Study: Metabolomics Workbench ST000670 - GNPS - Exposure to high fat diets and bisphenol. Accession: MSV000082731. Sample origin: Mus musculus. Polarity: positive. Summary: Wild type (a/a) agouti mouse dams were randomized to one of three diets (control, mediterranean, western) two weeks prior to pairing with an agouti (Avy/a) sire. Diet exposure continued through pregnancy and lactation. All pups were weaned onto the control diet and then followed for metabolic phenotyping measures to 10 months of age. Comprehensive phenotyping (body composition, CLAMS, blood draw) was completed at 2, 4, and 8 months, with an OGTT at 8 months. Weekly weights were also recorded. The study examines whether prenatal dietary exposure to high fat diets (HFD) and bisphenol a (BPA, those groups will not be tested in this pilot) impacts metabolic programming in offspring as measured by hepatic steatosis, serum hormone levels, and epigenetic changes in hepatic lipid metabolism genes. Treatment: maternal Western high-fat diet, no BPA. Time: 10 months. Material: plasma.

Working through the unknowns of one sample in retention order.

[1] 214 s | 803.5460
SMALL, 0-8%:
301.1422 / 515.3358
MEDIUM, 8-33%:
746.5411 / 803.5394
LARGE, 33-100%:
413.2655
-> Ion formula probably C48H76NaO8+.
Peak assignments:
  413.2655: C24H38NaO4+
  803.5394: C48H76NaO8+ (precursor)

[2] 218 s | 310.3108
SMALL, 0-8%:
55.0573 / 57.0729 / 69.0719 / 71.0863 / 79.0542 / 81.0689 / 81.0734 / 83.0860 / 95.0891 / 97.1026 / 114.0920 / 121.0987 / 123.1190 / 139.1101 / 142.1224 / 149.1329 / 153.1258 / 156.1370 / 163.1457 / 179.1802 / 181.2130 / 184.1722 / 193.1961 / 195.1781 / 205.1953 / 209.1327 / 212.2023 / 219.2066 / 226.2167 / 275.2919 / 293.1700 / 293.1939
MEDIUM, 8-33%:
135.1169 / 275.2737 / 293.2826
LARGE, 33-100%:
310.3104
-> Likely the lipid FA 20:1 amide (C20H39NO, [M+H]+).
Peak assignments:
  71.0863: C5H11+
  79.0542: C6H7+
  83.0860: C6H11+
  114.0920: C6H12NO+
  135.1169: C10H15+
  142.1224: C8H16NO+
  149.1329: C11H17+
  179.1802: C13H23+
  193.1961: C14H25+
  226.2167: C14H28NO+ loss of C6H12
  275.2737: C20H35+ loss of H2O + NH3
  293.2826: C20H37O+ loss of NH3
  310.3104: C20H40NO+ (precursor)

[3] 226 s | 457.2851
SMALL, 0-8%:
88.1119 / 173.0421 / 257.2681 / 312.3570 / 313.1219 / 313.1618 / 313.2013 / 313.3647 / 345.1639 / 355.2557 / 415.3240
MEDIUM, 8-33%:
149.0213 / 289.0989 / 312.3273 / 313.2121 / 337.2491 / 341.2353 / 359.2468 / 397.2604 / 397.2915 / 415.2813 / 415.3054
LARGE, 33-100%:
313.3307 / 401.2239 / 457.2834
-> Neutral losses: C4H8 to 401.2239. Small ions: 88.1119 C5H14N+. Formula: undetermined. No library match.

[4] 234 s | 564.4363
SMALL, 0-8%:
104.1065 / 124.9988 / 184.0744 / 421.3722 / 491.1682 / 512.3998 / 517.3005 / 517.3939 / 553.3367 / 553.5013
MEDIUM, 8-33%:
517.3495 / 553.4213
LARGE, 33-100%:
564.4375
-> Ion formula probably C30H63NO6P+. A better scan would help confirm this.

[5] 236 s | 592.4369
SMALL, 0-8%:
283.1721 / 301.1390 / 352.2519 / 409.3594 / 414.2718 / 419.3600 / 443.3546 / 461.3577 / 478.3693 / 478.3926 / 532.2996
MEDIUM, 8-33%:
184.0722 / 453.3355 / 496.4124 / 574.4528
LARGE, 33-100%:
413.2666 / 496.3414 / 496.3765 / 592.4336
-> A weak lead: PC O-23:1, C31H62NO7P, [M+H]+. A better scan would help confirm this.
Peak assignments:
  184.0722: C9H12O4+•
  413.2666: C19H42O7P+
  453.3355: C23H50O6P+
  496.3414: C24H51NO7P+ loss of C7H12
  496.3765: C25H55NO6P+ loss of C6H8O
  496.4124: C26H59NO5P+ loss of C5H4O2
  592.4336: C31H63NO7P+ (precursor)

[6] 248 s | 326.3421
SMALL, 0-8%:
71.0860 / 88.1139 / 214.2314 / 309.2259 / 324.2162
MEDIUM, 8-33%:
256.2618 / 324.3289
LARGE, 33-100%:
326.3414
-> Ion formula probably C21H44NO+. A better scan would help confirm this.

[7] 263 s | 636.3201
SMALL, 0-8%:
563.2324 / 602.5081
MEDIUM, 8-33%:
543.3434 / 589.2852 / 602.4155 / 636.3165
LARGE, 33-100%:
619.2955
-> Neutral losses: NH3 to 619.2955. Formula: undetermined. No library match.

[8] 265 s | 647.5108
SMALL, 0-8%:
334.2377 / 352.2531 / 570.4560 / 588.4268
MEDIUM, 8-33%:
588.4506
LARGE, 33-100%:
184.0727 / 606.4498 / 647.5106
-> The ion is C35H72N2O6P+. A better scan would help confirm this. Much of the strong signal is not assigned to this ion.

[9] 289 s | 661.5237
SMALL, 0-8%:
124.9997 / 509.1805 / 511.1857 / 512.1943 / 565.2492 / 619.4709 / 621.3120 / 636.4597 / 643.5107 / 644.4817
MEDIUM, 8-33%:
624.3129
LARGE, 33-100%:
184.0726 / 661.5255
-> Ion C36H74N2O6P+, likely [M+H]+ of C36H73N2O6P; structure open. Class: Sphingolipids.
Peak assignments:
  184.0726: C5H15NO4P+
  661.5255: C36H74N2O6P+ (precursor)

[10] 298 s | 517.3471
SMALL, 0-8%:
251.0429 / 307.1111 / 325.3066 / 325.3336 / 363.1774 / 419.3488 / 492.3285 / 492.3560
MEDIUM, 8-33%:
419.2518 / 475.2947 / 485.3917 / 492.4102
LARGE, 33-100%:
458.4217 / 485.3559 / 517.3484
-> Ion formula probably C29H50NaO6+. This ion alone may not settle the call.

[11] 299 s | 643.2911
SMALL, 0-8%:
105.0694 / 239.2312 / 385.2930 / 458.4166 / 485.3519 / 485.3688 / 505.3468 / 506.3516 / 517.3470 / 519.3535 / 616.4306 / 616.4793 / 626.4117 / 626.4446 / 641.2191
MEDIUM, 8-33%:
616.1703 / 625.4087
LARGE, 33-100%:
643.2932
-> Ion formula probably C33H50NaO7P2+. A better scan would help confirm this.

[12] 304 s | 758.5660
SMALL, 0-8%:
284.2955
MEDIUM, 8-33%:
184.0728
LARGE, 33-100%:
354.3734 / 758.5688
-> Likely the lipid PC 34:2 (C42H80NO8P, [M+H]+). A better scan would help confirm this.
Peak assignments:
  184.0728: C5H15NO4P+
  284.2955: C18H38NO+
  354.3734: C23H48NO+
  758.5688: C42H81NO8P+ (precursor)

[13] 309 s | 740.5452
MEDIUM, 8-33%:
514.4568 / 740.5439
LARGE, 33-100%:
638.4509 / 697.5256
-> Ranked ion formulas (unconfirmed): C38H79NO10P+, score 0.48; C45H74NO7+, score 0.25. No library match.

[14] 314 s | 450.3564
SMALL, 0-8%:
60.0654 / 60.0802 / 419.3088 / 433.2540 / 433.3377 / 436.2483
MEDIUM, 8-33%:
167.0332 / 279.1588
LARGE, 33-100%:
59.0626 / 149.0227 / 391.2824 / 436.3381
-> Neutral losses: C3H9N to 391.2824. Small ions: 60.0802 C3H10N+. Formula: undetermined. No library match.

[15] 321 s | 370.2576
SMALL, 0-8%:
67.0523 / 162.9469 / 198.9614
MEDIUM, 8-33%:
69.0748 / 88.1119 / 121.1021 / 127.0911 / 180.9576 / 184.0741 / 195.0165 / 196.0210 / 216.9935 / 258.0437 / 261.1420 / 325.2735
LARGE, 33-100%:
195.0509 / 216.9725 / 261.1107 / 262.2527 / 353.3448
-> Small ions: 121.1021 C9H13+, 88.1119 C5H14N+. Formula: undetermined. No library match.

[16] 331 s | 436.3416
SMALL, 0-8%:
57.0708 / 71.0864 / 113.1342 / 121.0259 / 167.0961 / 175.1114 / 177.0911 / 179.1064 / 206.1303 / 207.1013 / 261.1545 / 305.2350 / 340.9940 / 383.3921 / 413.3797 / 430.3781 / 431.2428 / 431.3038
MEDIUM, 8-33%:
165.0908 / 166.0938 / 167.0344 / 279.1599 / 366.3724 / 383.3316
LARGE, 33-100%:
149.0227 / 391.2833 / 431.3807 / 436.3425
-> Ion formula probably C26H46NO4+.
Peak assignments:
  71.0864: C5H11+
  149.0227: C8H5O3+
  165.0908: C10H13O2+
  167.0344: C8H7O4+
  279.1599: C16H23O4+
  391.2833: C24H39O4+ loss of C2H7N
  436.3425: C26H46NO4+ (precursor)
